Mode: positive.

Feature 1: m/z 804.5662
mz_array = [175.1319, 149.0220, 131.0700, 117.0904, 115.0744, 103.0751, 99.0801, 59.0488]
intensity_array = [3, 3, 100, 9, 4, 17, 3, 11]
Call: Ion C39H82NO15+, likely [M+NH4]+ of C39H78O15; structure open. Retention 18.3 min.
Peaks: m/z 131.0700 C6H11O3+; m/z 117.0904 C6H13O2+; m/z 103.0751 C5H11O2+; m/z 59.0488 C3H7O+
Possible structures for C39H78O15 [M+NH4]+ (probability): 0.07 CC(O)COC(C)COC(C)COC(C)COC(C)COC(C)COC(C)COC(C)COC(C)COC(C)COC(C)COC(C)COC(C)C(=O)O (in silico); 0.06 CC(O)COC(C)COC(C)COC(C)COC(C)COC(C)COC(C)COC(C)COC(C)COC(C)COC(C)COC(C)COCCC(=O)O; 0.87 something else

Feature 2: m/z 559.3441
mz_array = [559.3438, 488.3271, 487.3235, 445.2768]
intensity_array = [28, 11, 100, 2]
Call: Ion C27H52NaO10+, likely [M+Na]+ of C27H52O10; structure open. Another ion of the same compound would help confirm this. Retention 18.4 min.
Peaks: m/z 559.3438 C27H52NaO10+ precursor; m/z 487.3235 C24H48NaO8+

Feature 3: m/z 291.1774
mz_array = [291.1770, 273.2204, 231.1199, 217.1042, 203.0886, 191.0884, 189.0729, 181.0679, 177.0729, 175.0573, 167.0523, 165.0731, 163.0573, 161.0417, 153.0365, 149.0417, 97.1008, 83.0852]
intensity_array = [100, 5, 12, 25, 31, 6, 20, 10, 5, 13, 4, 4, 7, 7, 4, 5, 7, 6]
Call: Tentative composition C18H27OS+. Retention 18.4 min.
Peaks: m/z 291.1770 C18H27OS+ precursor; m/z 231.1199 C15H19S+; m/z 217.1042 C14H17S+; m/z 203.0886 C13H15S+; m/z 191.0884 C12H15S+; m/z 189.0729 C12H13S+; m/z 181.0679 C10H13OS+; m/z 177.0729 C11H13S+; m/z 175.0573 C11H11S+; m/z 167.0523 C9H11OS+; m/z 165.0731 C10H13S+; m/z 163.0573 C10H11S+; m/z 161.0417 C10H9S+; m/z 153.0365 C8H9OS+; m/z 149.0417 C9H9S+; m/z 97.1008 C7H13+; m/z 83.0852 C6H11+

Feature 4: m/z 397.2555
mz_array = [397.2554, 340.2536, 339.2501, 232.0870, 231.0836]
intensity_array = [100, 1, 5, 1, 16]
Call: Tentative composition C20H38NaO6+. Another ion of the same compound would help confirm this. Retention 18.5 min.
Peaks: m/z 397.2554 C20H38NaO6+ precursor; m/z 339.2501 C18H36NaO4+; m/z 231.0836 C8H16NaO6+

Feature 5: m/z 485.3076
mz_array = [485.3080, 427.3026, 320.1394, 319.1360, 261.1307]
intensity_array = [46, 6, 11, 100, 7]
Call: Ion C24H46NaO8+, likely [M+Na]+ of C24H46O8; structure open. Another ion of the same compound would help confirm this. Retention 18.6 min.
Peaks: m/z 485.3080 C24H46NaO8+ precursor; m/z 427.3026 C22H44NaO6+; m/z 319.1360 C12H24NaO8+; m/z 261.1307 C10H22NaO6+

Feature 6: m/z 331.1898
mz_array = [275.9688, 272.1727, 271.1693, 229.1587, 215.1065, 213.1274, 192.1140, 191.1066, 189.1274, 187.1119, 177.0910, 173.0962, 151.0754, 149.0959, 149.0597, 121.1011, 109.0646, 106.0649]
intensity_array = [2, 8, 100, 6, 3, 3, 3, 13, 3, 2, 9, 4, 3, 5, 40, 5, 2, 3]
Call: Ion C20H27O4+, likely [M+H]+ of C20H26O4; structure open. Retention 18.7 min.
Peaks: m/z 271.1693 C18H23O2+; m/z 229.1587 C16H21O+; m/z 191.1066 C12H15O2+; m/z 177.0910 C11H13O2+; m/z 149.0959 C10H13O+; m/z 149.0597 C9H9O2+; m/z 121.1011 C9H13+

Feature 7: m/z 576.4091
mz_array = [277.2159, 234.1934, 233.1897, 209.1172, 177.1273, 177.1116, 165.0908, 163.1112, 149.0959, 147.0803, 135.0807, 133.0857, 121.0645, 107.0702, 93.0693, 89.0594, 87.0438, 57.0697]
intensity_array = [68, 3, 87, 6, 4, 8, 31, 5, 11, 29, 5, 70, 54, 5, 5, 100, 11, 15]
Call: Tentatively Anapoe-X-114, CC(C)(C)CC(C)(C)c1ccc(OCCOCCOCCOCCOCCOCCOCCOCCO)cc1 (C30H54O9, [M+NH4]+). Retention 18.7 min.
Peaks: m/z 277.2159 C18H29O2+; m/z 233.1897 C16H25O+; m/z 209.1172 C12H17O3+; m/z 177.1273 C12H17O+; m/z 177.1116 C8H17O4+; m/z 165.0908 C10H13O2+; m/z 163.1112 C11H15O+; m/z 149.0959 C10H13O+; m/z 147.0803 C10H11O+; m/z 135.0807 C9H11O+; m/z 133.0857 C6H13O3+; m/z 121.0645 C8H9O+; m/z 107.0702 C4H11O3+; m/z 93.0693 C7H9+; m/z 89.0594 C4H9O2+; m/z 87.0438 C4H7O2+; m/z 57.0697 C4H9+
Possible structures for C30H54O9 [M+NH4]+ (probability): 0.51 Anapoe-X-114, CC(C)(C)CC(C)(C)c1ccc(OCCOCCOCCOCCOCCOCCOCCOCCO)cc1; 0.11 CCCCCCCCc1ccc(OCCOCCOCCOCCOCCOCCOCCOCCO)cc1; 0.38 something else

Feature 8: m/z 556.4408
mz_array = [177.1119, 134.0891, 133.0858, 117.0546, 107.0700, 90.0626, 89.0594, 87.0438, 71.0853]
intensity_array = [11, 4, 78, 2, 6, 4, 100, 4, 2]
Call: Likely Octaethylene glycol monododecyl ether, CCCCCCCCCCCCOCCOCCOCCOCCOCCOCCOCCOCCO or a close isomer (C28H58O9, [M+NH4]+). Likely class: Organooxygen compounds. Retention 19.1 min.
Peaks: m/z 177.1119 C8H17O4+; m/z 133.0858 C6H13O3+; m/z 107.0700 C4H11O3+; m/z 89.0594 C4H9O2+; m/z 87.0438 C4H7O2+
Possible structures for C28H58O9 [M+NH4]+ (probability): 0.71 Octaethylene glycol monododecyl ether, CCCCCCCCCCCCOCCOCCOCCOCCOCCOCCOCCOCCO; 0.29 something else

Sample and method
Source given for the study: environmental samples
Instrument: Q Exactive
Preparation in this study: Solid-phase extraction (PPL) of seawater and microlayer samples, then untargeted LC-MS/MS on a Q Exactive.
Setting: seaspray mesocosm
Material: filter
Extract: solid-phase extraction (PPL)
Project: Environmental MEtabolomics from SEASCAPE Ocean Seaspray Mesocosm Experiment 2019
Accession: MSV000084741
